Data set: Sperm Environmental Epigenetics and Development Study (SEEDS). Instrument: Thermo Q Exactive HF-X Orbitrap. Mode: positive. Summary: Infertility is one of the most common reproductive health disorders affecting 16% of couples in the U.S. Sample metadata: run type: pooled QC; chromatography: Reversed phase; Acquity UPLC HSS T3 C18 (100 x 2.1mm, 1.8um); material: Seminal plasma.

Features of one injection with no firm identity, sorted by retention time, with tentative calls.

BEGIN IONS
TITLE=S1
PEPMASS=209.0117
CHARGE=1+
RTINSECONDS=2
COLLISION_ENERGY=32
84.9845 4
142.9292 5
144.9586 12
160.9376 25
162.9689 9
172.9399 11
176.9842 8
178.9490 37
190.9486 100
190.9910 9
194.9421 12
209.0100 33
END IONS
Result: Reads as inorganic or metal-containing ion.

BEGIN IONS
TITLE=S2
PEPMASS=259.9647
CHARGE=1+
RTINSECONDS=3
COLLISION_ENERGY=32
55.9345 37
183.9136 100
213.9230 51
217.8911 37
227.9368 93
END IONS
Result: Reads as inorganic or metal-containing ion.

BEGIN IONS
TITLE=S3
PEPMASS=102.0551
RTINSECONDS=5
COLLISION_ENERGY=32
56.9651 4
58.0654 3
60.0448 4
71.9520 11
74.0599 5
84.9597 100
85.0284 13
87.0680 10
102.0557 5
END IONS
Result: Ion formula C4H8NO2+; adduct and structure open. Some main peaks are unassigned, so the spectrum may be mixed. The spectrum may be mixed.

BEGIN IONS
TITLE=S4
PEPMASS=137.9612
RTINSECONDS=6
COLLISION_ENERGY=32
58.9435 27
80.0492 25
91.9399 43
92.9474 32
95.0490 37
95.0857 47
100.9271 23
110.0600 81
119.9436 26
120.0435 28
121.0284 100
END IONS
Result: Unknown. The spectrum may be mixed.

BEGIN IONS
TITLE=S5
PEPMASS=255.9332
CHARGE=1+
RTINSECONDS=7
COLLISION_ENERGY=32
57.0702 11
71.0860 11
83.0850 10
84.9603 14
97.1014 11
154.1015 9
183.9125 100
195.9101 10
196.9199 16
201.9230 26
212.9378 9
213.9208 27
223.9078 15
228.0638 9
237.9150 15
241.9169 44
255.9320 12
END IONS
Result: No annotation. The spectrum may be mixed.

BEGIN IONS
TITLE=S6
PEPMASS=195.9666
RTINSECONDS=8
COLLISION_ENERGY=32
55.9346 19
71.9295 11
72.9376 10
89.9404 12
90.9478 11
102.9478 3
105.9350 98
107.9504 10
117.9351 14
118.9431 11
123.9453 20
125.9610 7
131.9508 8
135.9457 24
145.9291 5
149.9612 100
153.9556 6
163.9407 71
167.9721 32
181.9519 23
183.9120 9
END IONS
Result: Reads as inorganic or metal-containing ion. The spectrum may be mixed.

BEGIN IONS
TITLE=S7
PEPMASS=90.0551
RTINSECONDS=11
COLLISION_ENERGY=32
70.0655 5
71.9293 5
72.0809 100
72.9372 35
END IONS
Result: No annotation. The spectrum may be mixed.

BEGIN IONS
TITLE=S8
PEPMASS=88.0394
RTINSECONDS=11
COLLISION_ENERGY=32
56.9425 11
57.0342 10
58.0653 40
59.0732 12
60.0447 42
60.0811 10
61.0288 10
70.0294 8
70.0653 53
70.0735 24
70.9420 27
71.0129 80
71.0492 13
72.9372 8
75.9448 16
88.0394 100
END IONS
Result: Ion C3H6NO2+, likely [M+H]+ of C3H5NO2; structure open. The spectrum may be mixed.

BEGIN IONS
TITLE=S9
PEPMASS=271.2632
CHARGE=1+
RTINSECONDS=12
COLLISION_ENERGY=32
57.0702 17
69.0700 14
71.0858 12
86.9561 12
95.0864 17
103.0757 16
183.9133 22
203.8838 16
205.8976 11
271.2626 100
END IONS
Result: Ion C17H35O2+, likely [M+H]+ of C17H34O2; structure open. Class: Fatty Acyls. The spectrum may be mixed.
Fragment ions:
m/z 57.0702 C4H9+
m/z 69.0700 C5H9+
m/z 71.0858 C5H11+
m/z 95.0864 C7H11+
m/z 103.0757 C5H11O2+
m/z 271.2626 precursor
Candidates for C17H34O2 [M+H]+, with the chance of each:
Methyl hexadecanoate, CCCCCCCCCCCCCCCC(=O)OC, p=5%
FA 17:0, CCCCCCCCCCCCCCCCC(=O)O, p=4%
other, p=91%

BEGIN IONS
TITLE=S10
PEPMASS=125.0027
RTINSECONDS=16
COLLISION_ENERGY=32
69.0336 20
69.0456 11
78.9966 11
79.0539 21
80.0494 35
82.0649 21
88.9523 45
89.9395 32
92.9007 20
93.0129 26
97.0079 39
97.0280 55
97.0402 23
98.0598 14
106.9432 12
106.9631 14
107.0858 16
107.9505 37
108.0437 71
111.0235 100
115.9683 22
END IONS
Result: Neutral losses: CO to 97.0079. The spectrum may be mixed.

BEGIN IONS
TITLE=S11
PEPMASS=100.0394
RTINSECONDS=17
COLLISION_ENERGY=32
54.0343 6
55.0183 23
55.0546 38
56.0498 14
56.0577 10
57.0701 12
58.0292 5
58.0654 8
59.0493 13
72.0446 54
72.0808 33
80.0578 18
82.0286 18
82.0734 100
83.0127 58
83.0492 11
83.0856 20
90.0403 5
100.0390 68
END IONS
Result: Ion C4H6NO2+, likely [M+H]+ of C4H5NO2; structure open. The spectrum may be mixed.

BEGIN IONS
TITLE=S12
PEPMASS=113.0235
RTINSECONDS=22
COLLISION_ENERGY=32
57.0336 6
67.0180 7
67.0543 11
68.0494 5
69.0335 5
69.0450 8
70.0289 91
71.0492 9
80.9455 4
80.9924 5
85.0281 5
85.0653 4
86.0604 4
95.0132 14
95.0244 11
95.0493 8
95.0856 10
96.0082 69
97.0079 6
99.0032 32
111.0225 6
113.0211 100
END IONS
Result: Best ion formula, uncertain: C5H5O3+. The spectrum may be mixed.

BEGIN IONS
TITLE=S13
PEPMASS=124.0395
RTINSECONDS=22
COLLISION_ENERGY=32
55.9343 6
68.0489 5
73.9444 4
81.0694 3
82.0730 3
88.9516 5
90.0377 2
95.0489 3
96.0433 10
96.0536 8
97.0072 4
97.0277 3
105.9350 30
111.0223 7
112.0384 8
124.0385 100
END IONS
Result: Best ion formula, uncertain: C6H6NO2+. This spectrum alone may not be enough to confirm it. The spectrum may be mixed.

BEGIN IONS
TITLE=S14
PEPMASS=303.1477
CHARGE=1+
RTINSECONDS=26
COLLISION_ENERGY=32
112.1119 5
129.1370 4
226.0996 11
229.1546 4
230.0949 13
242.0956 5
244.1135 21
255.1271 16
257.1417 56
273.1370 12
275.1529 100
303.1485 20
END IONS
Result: Ranked ion formulas (unconfirmed): C14H24ClN2O3+ 0.15. Neutral losses: CO to 275.1529, CH2O to 273.1370, CH2O2 to 257.1417. Low-mass fragments fit 112.1119 C7H14N+.

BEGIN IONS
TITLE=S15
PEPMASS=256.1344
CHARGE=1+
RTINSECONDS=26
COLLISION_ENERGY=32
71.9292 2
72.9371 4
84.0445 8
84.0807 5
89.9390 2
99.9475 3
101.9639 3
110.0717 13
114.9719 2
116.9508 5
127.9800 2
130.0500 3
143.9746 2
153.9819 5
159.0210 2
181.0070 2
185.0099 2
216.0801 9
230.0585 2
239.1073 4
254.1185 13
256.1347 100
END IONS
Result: Reads as iron adduct ion (FeC10H24N4+).

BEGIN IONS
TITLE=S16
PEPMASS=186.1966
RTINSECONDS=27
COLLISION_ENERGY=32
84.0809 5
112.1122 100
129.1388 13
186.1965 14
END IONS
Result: Ion C10H24N3+, likely [M+H]+ of C10H23N3; structure open.
Fragment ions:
m/z 84.0809 C5H10N+
m/z 112.1122 C7H14N+
m/z 129.1388 C7H17N2+
m/z 186.1965 precursor

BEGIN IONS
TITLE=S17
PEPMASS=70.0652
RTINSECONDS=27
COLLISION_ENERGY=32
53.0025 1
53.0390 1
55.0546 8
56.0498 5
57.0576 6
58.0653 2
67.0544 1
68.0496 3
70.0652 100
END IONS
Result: Best ion formula, uncertain: C4H8N+.
Fragment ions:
m/z 53.0390 C4H5+
m/z 56.0498 C3H6N+
m/z 70.0652 precursor

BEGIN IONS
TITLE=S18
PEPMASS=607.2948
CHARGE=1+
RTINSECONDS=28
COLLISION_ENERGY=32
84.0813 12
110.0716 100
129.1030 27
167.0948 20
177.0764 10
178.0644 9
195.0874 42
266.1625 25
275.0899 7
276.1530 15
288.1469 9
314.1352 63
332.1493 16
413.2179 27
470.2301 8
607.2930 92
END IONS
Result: Low-mass fragments fit 110.0716 C5H8N3+, 84.0813 C5H10N+. Possible markers: 110.0716 (histidine immonium).

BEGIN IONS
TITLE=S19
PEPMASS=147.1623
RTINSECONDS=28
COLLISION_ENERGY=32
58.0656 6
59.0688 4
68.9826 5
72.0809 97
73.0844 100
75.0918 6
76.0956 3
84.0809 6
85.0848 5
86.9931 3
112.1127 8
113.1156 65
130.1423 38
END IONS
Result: Low-mass fragments fit 75.0918 C3H11N2+, 72.0809 C4H10N+, 58.0656 C3H8N+. The spectrum may be mixed.

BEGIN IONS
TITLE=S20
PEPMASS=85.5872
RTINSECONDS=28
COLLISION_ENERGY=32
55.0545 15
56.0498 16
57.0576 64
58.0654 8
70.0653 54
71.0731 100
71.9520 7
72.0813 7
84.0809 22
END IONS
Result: Not annotated. The spectrum may be mixed.

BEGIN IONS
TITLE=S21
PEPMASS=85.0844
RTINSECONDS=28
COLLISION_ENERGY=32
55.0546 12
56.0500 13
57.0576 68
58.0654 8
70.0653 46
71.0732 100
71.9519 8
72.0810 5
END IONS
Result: Ion C5H10N+, likely [M+H]+ of C5H9N; structure open. What was isolated is the M+1 isotope of that ion. The spectrum may be mixed.

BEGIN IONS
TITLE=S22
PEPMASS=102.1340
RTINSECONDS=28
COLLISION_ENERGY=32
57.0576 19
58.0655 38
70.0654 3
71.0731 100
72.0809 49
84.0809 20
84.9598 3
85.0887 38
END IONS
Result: No annotation. The spectrum may be mixed.
